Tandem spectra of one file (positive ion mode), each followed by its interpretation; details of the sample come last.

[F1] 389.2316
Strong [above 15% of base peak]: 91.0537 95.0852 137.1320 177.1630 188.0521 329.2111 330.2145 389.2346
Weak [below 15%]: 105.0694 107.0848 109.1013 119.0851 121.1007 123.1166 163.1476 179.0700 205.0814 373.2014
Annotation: Mass differences fit C2H4O2 to 329.2111. By mass alone: 163.1476 C12H19+, 123.1166 C9H15+, 121.1007 C9H13+, 119.0851 C9H11+, 109.1013 C8H13+, 107.0848 C8H11+, 105.0694 C8H9+, 95.0852 C7H11+, 91.0537 C7H7+. Possible markers: 91.0537 (benzyl or tropylium). tR 10.4 min.

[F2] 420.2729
Strong [above 15% of base peak]: 95.0853 [C7H11+] 109.1004 [C8H13+] 137.1317 375.2159 [C22H31O5+ (loss of C2H7N)] 376.2194 387.2165 391.2125
Weak [below 15%]: 107.0847 [C8H11+] 119.0853 [C9H11+] 121.1005 [C9H13+] 163.1475 [C12H19+] 177.1634 189.0536 [C11H9O3+] 191.1794 [C14H23+] 201.0537 [C12H9O3+] 337.1792 359.1840 388.2167
Annotation: Best ion formula, uncertain: C24H38NO5+. tR 10.4 min.

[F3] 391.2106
Strong [above 15% of base peak]: 91.0539 [C7H7+] 95.0854 [C7H11+] 109.1005 [C8H13+] 121.1008 [C9H13+] 137.1320 188.0525 189.0549 205.0802 329.2111 [C21H29O3+ (loss of CH2O3)] 373.2011 [C22H29O5+ (loss of H2O)] 391.2118 [precursor]
Weak [below 15%]: 105.0696 [C8H9+] 107.0854 [C8H11+] 119.0848 [C9H11+] 177.1638 179.0699 [C10H11O3+] 330.2144 359.1856 [C21H27O5+ (loss of CH4O)]
Annotation: Ion C22H31O6+, likely [M+H]+ of C22H30O6; structure open. tR 10.5 min.

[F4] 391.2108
Strong [above 15% of base peak]: 81.0695 [C6H9+] 91.0538 [C7H7+] 95.0854 [C7H11+] 105.0696 [C8H9+] 121.1010 [C9H13+] 137.1318 177.1629 188.0521 189.0543 205.0799 329.2105 [C21H29O3+ (loss of CH2O3)] 373.2003 [C22H29O5+ (loss of H2O)] 391.2108 [precursor]
Weak [below 15%]: 107.0849 [C8H11+] 109.1009 [C8H13+] 119.0850 [C9H11+] 123.1166 [C9H15+] 179.0695 [C10H11O3+]
Annotation: Ion C22H31O6+, likely [M+H]+ of C22H30O6; structure open. tR 10.5 min.

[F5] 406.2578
Strong [above 15% of base peak]: 95.0853 [C7H11+] 137.1320 152.0334 [C7H6NO3+] 154.0492 [C7H8NO3+] 170.0440 [C7H8NO4+] 177.1636 182.0439 [C8H8NO4+] 214.0703 [C9H12NO5+] 218.0807 [C12H12NO3+] 342.2059 [C21H28NO3+ (loss of C2H8O2)] 374.2317 [C22H32NO4+ (loss of CH4O)] 375.2330
Weak [below 15%]: 81.0698 [C6H9+] 109.1009 [C8H13+] 121.1009 [C9H13+] 343.2090 357.2071 [C22H29O4+ (loss of CH7NO)] 391.2099
Annotation: Best ion formula, uncertain: C23H36NO5+. tR 10.5 min.

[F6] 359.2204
Strong [above 15% of base peak]: 81.0696 [C6H9+] 91.0540 [C7H7+] 95.0851 [C7H11+] 107.0488 [C7H7O+] 117.0698 [C9H9+] 121.1005 [C9H13+] 137.1317 149.0593 [C9H9O2+] 154.0681 169.0494 [C8H9O4+] 187.1115 [C13H15O+] 207.0653 [C11H11O4+] 209.0807 [C11H13O4+] 235.0965 [C13H15O4+] 357.2005 359.2215 [precursor]
Weak [below 15%]: 105.0691 [C8H9+] 177.1630
Annotation: Best ion formula, uncertain: C22H31O4+. tR 10.6 min.
Candidates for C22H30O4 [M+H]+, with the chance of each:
- sorgoleone, C=CCC=CCC=CCCCCCCCC1=C(O)C(=O)C=C(OC)C1=O 0.04
- COC1=CC(=O)C(O)=C(CC=C(C)CCC2=C(C)CCCC2(C)C)C1=O 0.04
- Bolinaquinone, COC1=CC(=O)C(O)=C(CC2(C)CCC3(C)C(C)=CCCC3C2C)C1=O 0.03
- none of these 0.89

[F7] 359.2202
Strong [above 15% of base peak]: 81.0700 [C6H9+] 91.0538 [C7H7+] 95.0851 [C7H11+] 117.0691 [C9H9+] 137.1318 149.0590 [C9H9O2+] 154.0684 169.0489 [C8H9O4+] 177.1633 187.1107 [C13H15O+] 207.0650 [C11H11O4+] 209.0805 [C11H13O4+] 235.0962 [C13H15O4+] 357.1999 359.2210 [precursor]
Weak [below 15%]: 121.1009 [C9H13+] 166.0495 209.0446
Annotation: Best ion formula, uncertain: C22H31O4+. tR 10.6 min.
Candidates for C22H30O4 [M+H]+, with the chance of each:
- Bolinaquinone, COC1=CC(=O)C(O)=C(CC2(C)CCC3(C)C(C)=CCCC3C2C)C1=O 0.14
- COC1=CC(=O)C(O)=C(CC=C(C)CCC2=C(C)CCCC2(C)C)C1=O 0.08
- COC1=CC(=O)C(O)=C(CC=C(C)CCC2C(C)=CCCC2(C)C)C1=O 0.04
- none of these 0.74

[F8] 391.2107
Strong [above 15% of base peak]: 81.0694 [C6H9+] 91.0537 [C7H7+] 95.0851 [C7H11+] 105.0695 [C8H9+] 107.0853 [C8H11+] 109.1007 [C8H13+] 121.1008 [C9H13+] 123.1161 [C9H15+] 137.1323 177.1633 179.0702 [C10H11O3+] 188.0521 189.0552 205.0798 329.2106 [C21H29O3+ (loss of CH2O3)] 373.2002 [C22H29O5+ (loss of H2O)] 389.1950 391.2105 [precursor]
Annotation: Ion C22H31O6+, likely [M+H]+ of C22H30O6; structure open. tR 10.7 min.

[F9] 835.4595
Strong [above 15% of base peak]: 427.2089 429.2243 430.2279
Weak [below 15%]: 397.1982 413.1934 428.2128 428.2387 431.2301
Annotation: Best ion formula, uncertain: C46H68NaO12+. tR 10.7 min.

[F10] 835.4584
Strong [above 15% of base peak]: 429.2251 430.2286
Weak [below 15%]: 329.2115 [C21H29O3+] 397.1989 427.2096 428.2415 431.2303 455.2408
Annotation: Best ion formula, uncertain: C46H68NaO12+. tR 10.7 min.

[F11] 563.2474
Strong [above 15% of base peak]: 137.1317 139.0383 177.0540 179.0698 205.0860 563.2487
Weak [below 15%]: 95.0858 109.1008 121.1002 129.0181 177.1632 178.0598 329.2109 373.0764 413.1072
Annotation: By mass alone: 109.1008 C8H13+, 95.0858 C7H11+. Ranked ion formulas (unconfirmed): C29H39O11+ 0.37. tR 10.8 min.

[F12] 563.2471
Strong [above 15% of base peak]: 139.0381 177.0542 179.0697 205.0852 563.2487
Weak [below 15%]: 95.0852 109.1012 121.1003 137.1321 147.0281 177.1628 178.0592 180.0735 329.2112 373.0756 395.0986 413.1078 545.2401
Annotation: By mass alone: 109.1012 C8H13+, 95.0852 C7H11+. tR 10.8 min.

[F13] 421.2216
Strong [above 15% of base peak]: 95.0853 [C7H11+] 137.1317 149.0591 [C9H9O2+] 219.0653 [C12H11O4+] 375.2159 [C22H31O5+ (loss of CH2O2)] 391.2107 [C22H31O6+ (loss of CH2O)] 421.2221 [precursor]
Weak [below 15%]: 107.0852 [C8H11+] 109.1008 [C8H13+] 121.1010 [C9H13+] 123.1165 [C9H15+] 177.1632 191.0694 [C11H11O3+] 239.0905 [C12H15O5+] 359.1858 [C21H27O5+ (loss of C2H6O2)] 376.2198 387.2162 389.2309
Annotation: Ion C23H33O7+, likely [M+H]+ of C23H32O7; structure open. tR 10.8 min.

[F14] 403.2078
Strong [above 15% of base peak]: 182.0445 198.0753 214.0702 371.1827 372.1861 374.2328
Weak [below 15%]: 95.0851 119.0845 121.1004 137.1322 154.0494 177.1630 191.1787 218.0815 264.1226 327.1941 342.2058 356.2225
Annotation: Ion C21H32NaO6+, likely [M+Na]+ of C21H32O6; structure open. tR 10.8 min.

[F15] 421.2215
Strong [above 15% of base peak]: 137.1321 149.0588 [C9H9O2+] 219.0645 [C12H11O4+] 375.2159 [C22H31O5+ (loss of CH2O2)] 391.2114 [C22H31O6+ (loss of CH2O)] 421.2218 [precursor]
Weak [below 15%]: 81.0695 [C6H9+] 95.0850 [C7H11+] 107.0846 [C8H11+] 109.1006 [C8H13+] 121.1002 [C9H13+] 177.1630 191.0695 [C11H11O3+] 251.0914 [C13H15O5+] 359.1844 [C21H27O5+ (loss of C2H6O2)] 376.2191 387.2146 389.2321
Annotation: Ion C23H33O7+, likely [M+H]+ of C23H32O7; structure open. tR 10.8 min.

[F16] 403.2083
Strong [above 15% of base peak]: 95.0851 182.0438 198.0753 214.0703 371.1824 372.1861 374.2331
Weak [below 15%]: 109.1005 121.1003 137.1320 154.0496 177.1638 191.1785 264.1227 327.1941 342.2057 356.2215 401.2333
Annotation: Ion C21H32NaO6+, likely [M+Na]+ of C21H32O6; structure open. tR 10.8 min.

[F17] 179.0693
Strong [above 15% of base peak]: 103.0540 [C8H7+ (loss of C2H4O3)] 105.0696 [C8H9+ (loss of C2H2O3)] 123.0436 [C7H7O2+ (loss of C3H4O)] 133.0640 [C9H9O+ (loss of CH2O2)] 161.0595 [C10H9O2+ (loss of H2O)] 177.0542 179.0695 [precursor]
Weak [below 15%]: 77.0387 [C6H5+] 79.0539 [C6H7+] 91.0539 [C7H7+ (loss of C3H4O3)] 115.0539 [C9H7+ (loss of CH2O2 + H2O)] 121.0640 [C8H9O+ (loss of C2H2O2)] 131.0486 [C9H7O+ (loss of CH4O2)] 139.0385 [C7H7O3+ (loss of C3H4)] 143.0488 [C10H7O+ (loss of 2 H2O)] 151.0744 [C9H11O2+ (loss of CO)] 176.0464 177.1632
Annotation: The ion is C10H11O3+. tR 10.9 min.

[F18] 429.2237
Strong [above 15% of base peak]: 429.2251 [precursor]
Weak [below 15%]: 137.1320 237.0365 [C9H10NaO6+] 355.1884 373.1982 396.2523 401.2321 412.2828 427.2127
Annotation: Best ion formula, uncertain: C23H34NaO6+. tR 10.9 min.

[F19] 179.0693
Strong [above 15% of base peak]: 103.0537 [C8H7+ (loss of C2H4O3)] 105.0694 [C8H9+ (loss of C2H2O3)] 123.0439 [C7H7O2+ (loss of C3H4O)] 133.0643 [C9H9O+ (loss of CH2O2)] 161.0593 [C10H9O2+ (loss of H2O)] 177.0541 179.0697 [precursor]
Weak [below 15%]: 77.0381 [C6H5+] 79.0537 [C6H7+] 91.0540 115.0535 [C9H7+ (loss of CH2O2 + H2O)] 121.0637 [C8H9O+ (loss of C2H2O2)] 131.0489 [C9H7O+ (loss of CH4O2)] 139.0386 [C7H7O3+ (loss of C3H4)] 143.0490 [C10H7O+ (loss of 2 H2O)] 151.0750 [C9H11O2+ (loss of CO)] 162.0625 177.1638
Annotation: The ion is C10H11O3+. tR 10.9 min.

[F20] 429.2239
Strong [above 15% of base peak]: 355.1878 429.2246 [precursor]
Weak [below 15%]: 95.0846 [C7H11+] 137.1313 373.1977 401.2310 [C22H34NaO5+ (loss of CO)] 427.2086
Annotation: Best ion formula, uncertain: C23H34NaO6+. tR 10.9 min.

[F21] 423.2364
Strong [above 15% of base peak]: 95.0853 [C7H11+] 109.1007 [C8H13+] 121.1005 [C9H13+] 137.1321 149.0595 [C9H9O2+] 155.0333 [C7H7O4+] 191.1793 [C14H23+] 219.0647 [C12H11O4+] 359.1849 [C21H27O5+ (loss of C2H8O2)] 375.2164 [C22H31O5+ (loss of CH4O2)] 391.2115 [C22H31O6+ (loss of CH4O)] 392.2155 405.2272 [C23H33O6+ (loss of H2O)] 421.2218 423.2379 [precursor]
Weak [below 15%]: 135.1162 [C10H15+] 191.0698 [C11H11O3+] 373.2012 [C22H29O5+ (loss of CH6O2)]
Annotation: Ion C23H35O7+, likely [M+H]+ of C23H34O7; structure open. tR 10.9 min.

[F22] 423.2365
Strong [above 15% of base peak]: 95.0853 [C7H11+] 107.0852 [C8H11+] 109.1010 [C8H13+] 119.0854 [C9H11+] 121.1004 [C9H13+] 137.1322 149.0591 [C9H9O2+] 155.0334 [C7H7O4+] 191.1788 [C14H23+] 219.0648 [C12H11O4+] 359.1858 [C21H27O5+ (loss of C2H8O2)] 373.2003 [C22H29O5+ (loss of CH6O2)] 375.2169 [C22H31O5+ (loss of CH4O2)] 391.2111 [C22H31O6+ (loss of CH4O)] 392.2148 405.2265 [C23H33O6+ (loss of H2O)] 421.2223 423.2373 [precursor]
Annotation: Ion C23H35O7+, likely [M+H]+ of C23H34O7; structure open. tR 11.0 min.

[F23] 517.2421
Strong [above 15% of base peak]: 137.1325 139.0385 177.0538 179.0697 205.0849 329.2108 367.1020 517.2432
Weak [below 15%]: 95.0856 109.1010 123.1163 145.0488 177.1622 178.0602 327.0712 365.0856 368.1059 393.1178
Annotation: By mass alone: 123.1163 C9H15+, 109.1010 C8H13+, 95.0856 C7H11+. Ranked ion formulas (unconfirmed): C28H37O9+ 0.36. tR 11.0 min.

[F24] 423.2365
Strong [above 15% of base peak]: 95.0853 [C7H11+] 107.0851 [C8H11+] 109.1008 [C8H13+] 121.1010 [C9H13+] 135.1165 [C10H15+] 137.1322 149.0596 [C9H9O2+] 155.0335 [C7H7O4+] 191.1788 [C14H23+] 359.1849 [C21H27O5+ (loss of C2H8O2)] 373.2000 [C22H29O5+ (loss of CH6O2)] 375.2167 [C22H31O5+ (loss of CH4O2)] 391.2112 [C22H31O6+ (loss of CH4O)] 392.2145 405.2266 [C23H33O6+ (loss of H2O)] 421.2225 423.2369 [precursor]
Weak [below 15%]: 119.0850 [C9H11+]
Annotation: Ion C23H35O7+, likely [M+H]+ of C23H34O7; structure open. tR 11.0 min.

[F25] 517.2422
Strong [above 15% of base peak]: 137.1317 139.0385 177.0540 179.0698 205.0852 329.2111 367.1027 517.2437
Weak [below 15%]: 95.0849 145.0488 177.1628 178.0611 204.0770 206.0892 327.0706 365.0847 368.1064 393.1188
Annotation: By mass alone: 95.0849 C7H11+. Ranked ion formulas (unconfirmed): C28H37O9+ 0.35. tR 11.0 min.

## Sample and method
Sample origin: Ircinia (sponge)
Setting: Solomon Islands
Method: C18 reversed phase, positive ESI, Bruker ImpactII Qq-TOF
Extract: dichloromethane-methanol (1:1)
Material: frozen sponge tissue
Study: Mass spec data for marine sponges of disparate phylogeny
